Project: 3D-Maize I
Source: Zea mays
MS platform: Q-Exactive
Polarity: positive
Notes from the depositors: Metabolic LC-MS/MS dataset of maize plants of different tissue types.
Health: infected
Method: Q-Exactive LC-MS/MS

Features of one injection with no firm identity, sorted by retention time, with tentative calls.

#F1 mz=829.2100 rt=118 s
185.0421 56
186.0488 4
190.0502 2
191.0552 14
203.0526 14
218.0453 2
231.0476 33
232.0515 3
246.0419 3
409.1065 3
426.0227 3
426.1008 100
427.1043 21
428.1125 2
Ion formula probably C32H42N2NaO22+. Estimated probability 0.54.
Assigned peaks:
  185.0421 = C6H10NaO5+
  191.0552 = C7H11O6+
  203.0526 = C6H12NaO6+
  231.0476 = C7H12NaO7+
  426.1008 = C16H21NNaO11+

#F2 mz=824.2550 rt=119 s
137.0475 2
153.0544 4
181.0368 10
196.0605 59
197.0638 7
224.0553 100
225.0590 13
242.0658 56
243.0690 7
Ion C32H46N3O22+, likely [2M+NH4]+ of C16H21NO11; structure open. Another ion of the same compound would help confirm this. Estimated probability 0.79.
Assigned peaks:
  153.0544 = C8H9O3+
  196.0605 = C9H10NO4+
  224.0553 = C10H10NO5+
  242.0658 = C10H12NO6+

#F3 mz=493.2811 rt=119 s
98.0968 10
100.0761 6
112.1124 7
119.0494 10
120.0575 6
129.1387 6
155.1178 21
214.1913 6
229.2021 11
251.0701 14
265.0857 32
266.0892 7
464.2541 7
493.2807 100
[M+H]+ of C28H36N4O4; a weak lead is O=C1C2c3cc(ccc3OC2c2ccc(O)cc2)C2CC(O)=NCCCN1CCCCNCCCN2 or something close to it. Estimated probability 0.51.
Assigned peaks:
  98.0968 = C6H12N+
  100.0761 = C5H10NO+
  112.1124 = C7H14N+
  119.0494 = C8H7O+
  120.0575 = C8H8O+•
  129.1387 = C7H17N2+
  155.1178 = C8H15N2O+
  214.1913 = C11H24N3O+
  229.2021 = C11H25N4O+
  251.0701 = C16H11O3+
  265.0857 = C17H13O3+
  464.2541 = C27H34N3O4+ (loss of CH3N)
  493.2807 = C28H37N4O4+ precursor
Chance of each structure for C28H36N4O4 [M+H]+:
  O=C1C2c3cc(ccc3OC2c2ccc(O)cc2)C2CC(O)=NCCCN1CCCCNCCCN2, p=0.35
  O=C1CC2NCCCNCCCCN(CCCN1)C(=O)C=Cc1ccc(O)c(c1)Oc1ccc2cc1, p=0.12
  O=C1CC2NCCCNCCCCN(CCCN1)C(=O)C1c3c(cccc32)OC1c1ccc(O)cc1, p=0.11
  O=C1CC2NCCCCNCCCN(CCCN1)C(=O)C1c3cc2ccc3OC1c1ccc(O)cc1, p=0.06
  none of these, p=0.36

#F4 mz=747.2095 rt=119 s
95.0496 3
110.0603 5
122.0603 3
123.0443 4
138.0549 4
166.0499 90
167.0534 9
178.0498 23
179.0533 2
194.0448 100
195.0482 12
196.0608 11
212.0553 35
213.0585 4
Ion formula probably C30H39N2O20+. Estimated probability 0.88.
Assigned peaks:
  110.0603 = C6H8NO+
  138.0549 = C7H8NO2+
  166.0499 = C8H8NO3+
  178.0498 = C9H8NO3+
  194.0448 = C9H8NO4+
  196.0608 = C9H10NO4+
  212.0553 = C9H10NO5+
Chance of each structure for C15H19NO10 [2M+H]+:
  DIMBOA + O-Hex, COc1ccc2c(c1)OC(OC1OC(CO)C(O)C(O)C1O)C(=O)N2O, p=0.30
  none of these, p=0.70

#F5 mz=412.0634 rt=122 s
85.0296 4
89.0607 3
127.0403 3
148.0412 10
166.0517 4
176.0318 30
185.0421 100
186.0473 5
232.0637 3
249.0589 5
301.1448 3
Ion formula probably C15H19KNO10+. Another ion of the same compound would help confirm this.

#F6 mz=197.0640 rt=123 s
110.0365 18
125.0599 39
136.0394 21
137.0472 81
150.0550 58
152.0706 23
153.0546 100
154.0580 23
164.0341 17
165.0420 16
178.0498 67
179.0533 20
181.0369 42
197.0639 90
Ion C9H10NO4+, likely [M+H]+ of C9H9NO4; structure open. The selected precursor is its M+1 isotope peak. Estimated probability 0.92.

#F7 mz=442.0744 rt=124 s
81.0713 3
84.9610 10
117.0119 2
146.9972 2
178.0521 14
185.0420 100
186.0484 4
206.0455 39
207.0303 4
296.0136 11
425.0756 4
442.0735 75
Ion formula probably C16H21KNO11+. Another ion of the same compound would help confirm this.

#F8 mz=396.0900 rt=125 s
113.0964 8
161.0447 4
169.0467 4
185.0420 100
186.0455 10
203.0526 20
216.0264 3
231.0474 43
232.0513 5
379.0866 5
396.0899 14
Likely DIMBOA + O-Hex, COc1ccc2c(c1)OC(OC1OC(CO)C(O)C(O)C1O)C(=O)N2O or a close isomer (C15H19NO10, [M+Na]+). Estimated probability 0.85.
Assigned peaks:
  113.0964 = C7H13O+
  169.0467 = C6H10NaO4+
  185.0420 = C6H10NaO5+
  203.0526 = C6H12NaO6+
  231.0474 = C7H12NaO7+
  396.0899 = C15H19NNaO10+ precursor
Chance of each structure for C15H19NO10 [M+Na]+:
  DIMBOA + O-Hex, COc1ccc2c(c1)OC(OC1OC(CO)C(O)C(O)C1O)C(=O)N2O, p=0.85
  none of these, p=0.15
